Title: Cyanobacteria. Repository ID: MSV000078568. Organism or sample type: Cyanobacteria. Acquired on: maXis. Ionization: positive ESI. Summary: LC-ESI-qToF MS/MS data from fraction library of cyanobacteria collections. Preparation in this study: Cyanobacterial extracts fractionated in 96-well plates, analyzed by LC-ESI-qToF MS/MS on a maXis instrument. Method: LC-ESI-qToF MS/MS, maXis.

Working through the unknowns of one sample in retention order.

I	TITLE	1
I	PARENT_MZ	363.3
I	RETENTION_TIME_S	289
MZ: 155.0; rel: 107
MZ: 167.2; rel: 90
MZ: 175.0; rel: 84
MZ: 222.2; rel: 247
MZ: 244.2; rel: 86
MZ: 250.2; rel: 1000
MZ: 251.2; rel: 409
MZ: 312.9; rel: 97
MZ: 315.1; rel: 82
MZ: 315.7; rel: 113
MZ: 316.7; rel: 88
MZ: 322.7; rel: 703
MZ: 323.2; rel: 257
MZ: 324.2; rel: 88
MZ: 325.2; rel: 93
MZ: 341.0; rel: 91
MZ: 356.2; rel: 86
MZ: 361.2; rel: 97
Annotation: Best ion formula, uncertain: C21H40NaO3+. Another ion of the same compound would help confirm this.

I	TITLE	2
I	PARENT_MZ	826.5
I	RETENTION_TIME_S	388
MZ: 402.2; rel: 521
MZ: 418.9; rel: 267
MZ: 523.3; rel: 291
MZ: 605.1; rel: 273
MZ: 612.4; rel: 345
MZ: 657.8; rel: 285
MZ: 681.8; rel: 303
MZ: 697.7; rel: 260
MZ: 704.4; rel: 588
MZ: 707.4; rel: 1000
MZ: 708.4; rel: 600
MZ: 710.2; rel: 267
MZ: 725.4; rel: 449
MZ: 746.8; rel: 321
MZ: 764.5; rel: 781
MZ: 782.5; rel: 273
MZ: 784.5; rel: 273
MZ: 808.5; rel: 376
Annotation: Best ion formula, uncertain: C48H76NO10+. Another ion of the same compound would help confirm this.

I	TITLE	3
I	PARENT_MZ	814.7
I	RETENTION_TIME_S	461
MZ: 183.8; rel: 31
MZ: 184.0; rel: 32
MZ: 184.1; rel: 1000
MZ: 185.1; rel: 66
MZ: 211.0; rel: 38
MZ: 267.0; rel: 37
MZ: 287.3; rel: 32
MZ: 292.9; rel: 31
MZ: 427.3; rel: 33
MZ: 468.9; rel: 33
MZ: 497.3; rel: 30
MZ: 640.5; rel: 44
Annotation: Likely the lipid SM 41:3;O2 (C46H89N2O6P, [M+NH4]+).

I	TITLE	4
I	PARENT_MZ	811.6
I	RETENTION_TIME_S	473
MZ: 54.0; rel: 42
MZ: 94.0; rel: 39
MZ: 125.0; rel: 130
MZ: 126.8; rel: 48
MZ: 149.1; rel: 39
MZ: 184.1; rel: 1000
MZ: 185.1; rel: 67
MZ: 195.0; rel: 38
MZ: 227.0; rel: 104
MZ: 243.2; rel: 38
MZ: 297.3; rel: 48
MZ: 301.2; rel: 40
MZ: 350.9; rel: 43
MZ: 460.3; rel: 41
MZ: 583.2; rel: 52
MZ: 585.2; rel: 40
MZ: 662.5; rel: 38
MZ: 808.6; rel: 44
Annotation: Best ion formula, uncertain: C45H84N2O8P+.
